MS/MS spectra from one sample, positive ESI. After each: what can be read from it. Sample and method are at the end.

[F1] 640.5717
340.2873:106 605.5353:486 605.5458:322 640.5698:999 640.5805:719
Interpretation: Likely inorganic or metal-containing ion. Retention 13.9 min.

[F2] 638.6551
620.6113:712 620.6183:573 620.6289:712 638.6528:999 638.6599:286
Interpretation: Likely inorganic or metal-containing ion. Retention 14.8 min.

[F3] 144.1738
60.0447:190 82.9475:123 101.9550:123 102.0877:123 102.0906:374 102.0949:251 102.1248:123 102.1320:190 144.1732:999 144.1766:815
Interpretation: Tentative composition C9H22N+. Retention 16.8 min.

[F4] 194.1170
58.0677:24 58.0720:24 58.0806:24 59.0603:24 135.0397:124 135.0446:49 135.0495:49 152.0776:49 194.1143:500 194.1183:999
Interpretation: Tentative composition C11H16NO2+. A better scan would help confirm this. Retention 18.0 min.

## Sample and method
Organism or sample type: Homo sapiens
Preparation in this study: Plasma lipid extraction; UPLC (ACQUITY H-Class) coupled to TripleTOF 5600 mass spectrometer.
Study design: Plasma lipidomics of women with cervical intraepithelial neoplasia grades 1 and 2/3, cervical cancer, and healthy controls. The study asks how plasma lipids change along progression from normal to precancer to cancer.
Clinical group: cervical intraepithelial neoplasia grade 2/3
Material: plasma
Dataset: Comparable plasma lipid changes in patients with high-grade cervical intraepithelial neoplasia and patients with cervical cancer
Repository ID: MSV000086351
